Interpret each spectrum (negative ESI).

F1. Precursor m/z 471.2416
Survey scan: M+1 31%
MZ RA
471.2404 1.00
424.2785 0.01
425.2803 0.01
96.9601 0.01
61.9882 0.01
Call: Best ion formula, uncertain: C24H39O7S-. RT = 279 s CE 30.

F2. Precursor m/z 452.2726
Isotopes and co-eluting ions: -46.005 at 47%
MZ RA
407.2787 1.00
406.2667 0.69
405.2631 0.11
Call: The ion is C25H39O7-. Class: Steroids and steroid derivatives. What was isolated is the M+1 isotope of that ion. (p = 0.98). RT = 284 s CE 30.

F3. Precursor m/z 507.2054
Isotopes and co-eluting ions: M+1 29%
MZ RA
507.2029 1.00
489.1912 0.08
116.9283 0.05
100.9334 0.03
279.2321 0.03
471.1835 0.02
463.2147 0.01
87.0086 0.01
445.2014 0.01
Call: Neutral losses: 2 H2O to 471.1835, CO2 to 463.2147. Formula: undetermined. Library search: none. RT = 281 s CE 30.

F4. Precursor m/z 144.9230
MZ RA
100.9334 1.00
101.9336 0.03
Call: Reads as inorganic or metal-containing ion. This scan alone may not settle the call. (p = 0.73). RT = 275 s CE 30.

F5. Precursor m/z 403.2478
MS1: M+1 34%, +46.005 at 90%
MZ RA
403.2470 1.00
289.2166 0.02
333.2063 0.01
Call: Best ion formula, uncertain: C24H35O5-. (p = 0.86). RT = 283 s CE 30.
Peak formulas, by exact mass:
289.2166 C19H29O2-
333.2063 C20H29O4- loss of C4H6O
403.2470 C24H35O5- (precursor)

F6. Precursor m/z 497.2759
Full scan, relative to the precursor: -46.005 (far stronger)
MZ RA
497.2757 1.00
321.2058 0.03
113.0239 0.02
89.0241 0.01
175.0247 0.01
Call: Best ion formula, uncertain: C26H41O9-. Another ion of the same compound would help confirm this. (p = 0.82). RT = 280 s CE 30.
Peak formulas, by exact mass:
89.0241 C3H5O3-
113.0239 C5H5O3-
175.0247 C6H7O6-
321.2058 C19H29O4-
497.2757 C26H41O9- (precursor)

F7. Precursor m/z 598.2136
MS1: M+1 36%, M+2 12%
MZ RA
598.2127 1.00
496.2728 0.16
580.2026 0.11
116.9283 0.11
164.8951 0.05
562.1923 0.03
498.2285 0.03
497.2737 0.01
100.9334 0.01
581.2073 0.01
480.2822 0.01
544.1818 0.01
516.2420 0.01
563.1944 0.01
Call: Neutral losses: H2O to 580.2026, 2 H2O to 562.1923. Formula: undetermined. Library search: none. RT = 282 s CE 30.

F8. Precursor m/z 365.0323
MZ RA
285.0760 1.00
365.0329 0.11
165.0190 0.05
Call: Ion C16H13O8S-, likely [M-H]- of C16H14O8S; structure open. (p = 0.80). RT = 276 s CE 30.
Peak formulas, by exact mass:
165.0190 C8H5O4-
285.0760 C16H13O5- loss of SO3
365.0329 C16H13O8S- (precursor)

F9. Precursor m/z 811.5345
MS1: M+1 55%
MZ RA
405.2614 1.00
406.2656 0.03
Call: The ion is C48H75O10-. Another ion of the same compound would help confirm this. RT = 279 s CE 30.

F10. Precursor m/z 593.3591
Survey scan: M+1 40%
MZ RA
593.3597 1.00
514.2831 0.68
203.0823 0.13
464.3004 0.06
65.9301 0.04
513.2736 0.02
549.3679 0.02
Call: [M-H]- of C35H50N2O6; probably Trp-CA, CC(CCC(=O)NC(Cc1c[nH]c2ccccc12)C(=O)O)C1CCC2C3C(O)CC4CC(O)CCC4(C)C3CC(O)C12C or a near isomer. Class: Steroids and steroid derivatives. (p = 0.88). RT = 284 s CE 30.
Peak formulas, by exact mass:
203.0823 C11H11N2O2-
464.3004 C26H42NO6-
514.2831 C32H38N2O4-•
593.3597 C35H49N2O6- (precursor)
Candidates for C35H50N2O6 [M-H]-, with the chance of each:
Trp-CA, CC(CCC(=O)NC(Cc1c[nH]c2ccccc12)C(=O)O)C1CCC2C3C(O)CC4CC(O)CCC4(C)C3CC(O)C12C, p=0.20
CC(CCC(=O)n1cc(CC(N)C(=O)O)c2ccccc21)C1CCC2C3C(O)CC4CC(O)CCC4(C)C3CC(O)C12C, p=0.04
CC(CCC(=O)NC(Cc1c[nH]c2ccccc12)C(=O)O)C1C(O)CC2C3C(O)CC4CC(O)CCC4(C)C3CCC21C (in silico), p=0.03
not listed, p=0.73

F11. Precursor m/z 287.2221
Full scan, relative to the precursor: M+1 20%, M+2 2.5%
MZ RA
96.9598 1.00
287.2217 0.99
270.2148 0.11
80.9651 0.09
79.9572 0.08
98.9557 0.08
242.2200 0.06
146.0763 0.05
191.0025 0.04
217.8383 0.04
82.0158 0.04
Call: The ion is C16H31O4-. This scan alone may not settle the call. Some main peaks are unassigned, so the spectrum may be mixed. RT = 275 s CE 30.

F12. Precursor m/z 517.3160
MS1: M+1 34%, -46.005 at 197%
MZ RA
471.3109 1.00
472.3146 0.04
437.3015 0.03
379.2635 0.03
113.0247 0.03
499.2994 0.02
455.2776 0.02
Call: Best ion formula, uncertain: C30H45O7-. (p = 0.78). RT = 285 s CE 30.
Peak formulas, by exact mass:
471.3109 C29H43O5- loss of CH2O2

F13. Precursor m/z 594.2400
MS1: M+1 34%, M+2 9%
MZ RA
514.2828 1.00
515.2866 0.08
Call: Best ion formula, uncertain: C26H44NO10S2-. Class: Steroids and steroid derivatives. (p = 0.81). RT = 274 s CE 30.
Peak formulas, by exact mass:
514.2828 C26H44NO7S- loss of SO3

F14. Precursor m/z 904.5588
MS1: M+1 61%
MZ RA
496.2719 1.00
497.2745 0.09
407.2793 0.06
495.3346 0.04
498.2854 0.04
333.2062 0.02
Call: Best ion formula, uncertain: C50H82NO11S-. Class: Steroids and steroid derivatives. (p = 0.60). RT = 273 s CE 30.
Peak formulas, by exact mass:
407.2793 C24H39O5-
495.3346 C25H51O7S-
496.2719 C26H42NO6S-
Candidates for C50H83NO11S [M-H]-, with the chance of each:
CC(CCC(=O)OC1CCC2(C)C(C1)CC(O)C1C2CC(O)C2(C)C(C(C)CCC(=O)NCCS(=O)(=O)O)CCC12)C1CCC2C3C(O)CC4CC(O)CCC4(C)C3CC(O)C12C, p=0.18
CC(CCC(=O)NCCS(=O)(=O)OC1CCC2(C)C(C1)CC(O)C1C2CC(O)C2(C)C(C(C)CCC(=O)O)CCC12)C1CCC2C3C(O)CC4CC(O)CCC4(C)C3CC(O)C12C, p=0.06
not listed, p=0.76

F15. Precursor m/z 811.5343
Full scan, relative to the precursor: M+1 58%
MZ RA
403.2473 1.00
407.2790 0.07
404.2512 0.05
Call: The ion is C48H75O10-. This scan alone may not settle the call. (p = 0.96). RT = 273 s CE 30.
Peak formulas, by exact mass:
403.2473 C24H35O5-
407.2790 C24H39O5-
Candidates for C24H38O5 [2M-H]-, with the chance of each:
3-Dehydrocholic acid, CC(CCC(=O)O)C1CCC2C3C(O)CC4CC(=O)CCC4(C)C3CC(O)C12C, p=0.21
3alpha,6beta,7beta-Trihydroxy-5beta-chol-22-en-24-oic Acid, CC(C=CC(=O)O)C1CCC2C3C(O)C(O)C4CC(O)CCC4(C)C3CCC12C, p=0.06
not listed, p=0.73

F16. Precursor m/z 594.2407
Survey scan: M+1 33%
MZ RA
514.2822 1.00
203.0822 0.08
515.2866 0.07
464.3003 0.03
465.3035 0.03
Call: Ion C26H44NO10S2-, likely [M-H]- of C26H45NO10S2; structure open. Class: Steroids and steroid derivatives. (p = 0.88). RT = 284 s CE 30.
Peak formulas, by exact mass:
514.2822 C26H44NO7S- loss of SO3
Candidates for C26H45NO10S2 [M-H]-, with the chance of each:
CC(CCC(=O)NCCS(=O)(=O)O)C1CCC2C3C(OS(=O)(=O)O)CC4CC(O)CCC4(C)C3CC(O)C12C, p=0.12
CC(CCC(=O)NCCS(=O)(=O)O)C1CCC2C3C(OS(=O)(=O)O)C(O)C4CC(O)CCC4(C)C3CCC12C, p=0.10
3-Sulfocholyltaurine, CC(CCC(=O)NCCS(=O)(=O)O)C1CCC2C3C(O)CC4CC(OS(=O)(=O)O)CCC4(C)C3CC(O)C12C, p=0.10
not listed, p=0.68

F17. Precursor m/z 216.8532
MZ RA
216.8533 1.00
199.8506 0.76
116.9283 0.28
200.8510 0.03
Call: Reads as inorganic or metal-containing ion. (p = 0.80). RT = 278 s CE 30.

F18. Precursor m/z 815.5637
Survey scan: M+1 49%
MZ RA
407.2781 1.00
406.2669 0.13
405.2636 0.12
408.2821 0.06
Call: Best ion formula, uncertain: C48H79O10-. RT = 282 s CE 30.

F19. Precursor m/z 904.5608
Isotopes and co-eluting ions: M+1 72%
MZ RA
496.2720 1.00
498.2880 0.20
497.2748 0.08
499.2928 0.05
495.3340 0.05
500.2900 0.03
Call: Best ion formula, uncertain: C50H82NO11S-. Class: Steroids and steroid derivatives. (p = 0.60). RT = 278 s CE 30.
Peak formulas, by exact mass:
495.3340 C25H51O7S-
496.2720 C26H42NO6S-
498.2880 C26H44NO6S-
Candidates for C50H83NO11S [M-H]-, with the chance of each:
CC(CCC(=O)OC1CCC2(C)C(C1)CC(O)C1C2CC(O)C2(C)C(C(C)CCC(=O)NCCS(=O)(=O)O)CCC12)C1CCC2C3C(O)CC4CC(O)CCC4(C)C3CC(O)C12C, p=0.18
CC(CCC(=O)NCCS(=O)(=O)OC1CCC2(C)C(C1)CC(O)C1C2CC(O)C2(C)C(C(C)CCC(=O)O)CCC12)C1CCC2C3C(O)CC4CC(O)CCC4(C)C3CC(O)C12C, p=0.06
not listed, p=0.76

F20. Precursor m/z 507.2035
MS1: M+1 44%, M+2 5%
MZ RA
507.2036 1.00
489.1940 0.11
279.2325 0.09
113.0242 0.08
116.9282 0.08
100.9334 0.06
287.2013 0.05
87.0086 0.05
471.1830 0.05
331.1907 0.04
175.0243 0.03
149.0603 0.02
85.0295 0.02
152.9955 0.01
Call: Neutral losses: H2O to 489.1940, 2 H2O to 471.1830. Formula: undetermined. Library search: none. RT = 273 s CE 30.

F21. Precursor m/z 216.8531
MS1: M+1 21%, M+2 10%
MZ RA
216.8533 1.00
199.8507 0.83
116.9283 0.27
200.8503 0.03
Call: Reads as inorganic or metal-containing ion. (p = 0.80). RT = 283 s CE 30.

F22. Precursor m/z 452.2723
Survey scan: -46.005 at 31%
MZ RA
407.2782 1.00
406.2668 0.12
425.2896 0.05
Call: The ion is C25H39O7-. What was isolated is the M+1 isotope of that ion. RT = 275 s CE 30.

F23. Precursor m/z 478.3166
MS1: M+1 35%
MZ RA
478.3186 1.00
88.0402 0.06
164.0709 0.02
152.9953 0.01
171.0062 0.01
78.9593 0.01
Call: Best ion formula, uncertain: C27H44NO6-. Class: Steroids and steroid derivatives. (p = 0.54). RT = 277 s CE 30.
Peak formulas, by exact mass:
88.0402 C3H6NO2-
164.0709 C9H10NO2-
478.3186 C27H44NO6- (precursor)
Candidates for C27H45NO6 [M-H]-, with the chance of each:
Cholylsarcosine, CC(CCC(=O)N(C)CC(=O)O)C1CCC2C3C(O)CC4CC(O)CCC4(C)C3CC(O)C12C, p=0.08
Ala-CA, CC(NC(=O)CCC(C)C1CCC2C3C(O)CC4CC(O)CCC4(C)C3CC(O)C12C)C(=O)O, p=0.06
not listed, p=0.86

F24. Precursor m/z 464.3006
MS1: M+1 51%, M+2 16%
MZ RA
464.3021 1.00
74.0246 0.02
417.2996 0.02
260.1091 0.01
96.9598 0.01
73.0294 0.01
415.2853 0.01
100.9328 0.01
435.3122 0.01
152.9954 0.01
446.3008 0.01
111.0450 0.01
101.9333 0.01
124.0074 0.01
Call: [M-H]- of C26H43NO6; a weak lead is glycocholic acid, CC(CCC(=O)NCC(=O)O)C1CCC2C3C(O)CC4CC(O)CCC4(C)C3CC(O)C12C or something close to it. RT = 274 s CE 30.

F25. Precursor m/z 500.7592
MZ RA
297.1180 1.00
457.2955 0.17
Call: Reads as multiply charged ion. Another ion of the same compound would help confirm this. (p = 0.90) The spectrum may be mixed. RT = 277 s CE 30.

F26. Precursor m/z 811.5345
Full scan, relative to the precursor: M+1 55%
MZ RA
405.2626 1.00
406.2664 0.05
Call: Best ion formula, uncertain: C48H75O10-. Class: Steroids and steroid derivatives. (p = 0.89). RT = 285 s CE 30.
Peak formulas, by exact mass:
405.2626 C24H37O5-

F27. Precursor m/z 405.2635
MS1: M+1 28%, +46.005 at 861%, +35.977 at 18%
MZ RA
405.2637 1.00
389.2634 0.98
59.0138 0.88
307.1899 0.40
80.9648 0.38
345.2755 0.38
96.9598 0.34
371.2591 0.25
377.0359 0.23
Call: The ion is C24H37O5-. This scan alone may not settle the call. RT = 285 s CE 30.

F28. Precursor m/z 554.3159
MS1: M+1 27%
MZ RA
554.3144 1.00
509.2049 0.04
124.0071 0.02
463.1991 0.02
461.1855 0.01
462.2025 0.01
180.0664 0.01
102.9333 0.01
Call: Ion C29H48NO7S-, likely [M-H]- of C29H49NO7S; structure open. RT = 274 s CE 30.

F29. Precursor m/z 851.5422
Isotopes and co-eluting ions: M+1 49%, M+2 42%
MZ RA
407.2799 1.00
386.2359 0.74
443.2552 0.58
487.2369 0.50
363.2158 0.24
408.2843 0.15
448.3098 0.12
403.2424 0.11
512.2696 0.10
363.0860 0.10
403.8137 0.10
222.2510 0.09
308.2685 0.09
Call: The ion is C48H80ClO10-. Another ion of the same compound would help confirm this. RT = 273 s CE 30.

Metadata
Sample origin: Mus musculus
Instrument: Thermo Orbitrap Exploris 120
Study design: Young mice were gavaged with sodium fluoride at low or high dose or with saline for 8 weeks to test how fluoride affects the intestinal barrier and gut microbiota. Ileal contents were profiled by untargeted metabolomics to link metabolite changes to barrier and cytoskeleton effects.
Dose: 24 mg/kg
Time: 8 weeks
Strain: C57BL/6J
Extract: 80% methanol-water
Treatment: sodium fluoride (gavage)
Material: ileal contents
Dataset: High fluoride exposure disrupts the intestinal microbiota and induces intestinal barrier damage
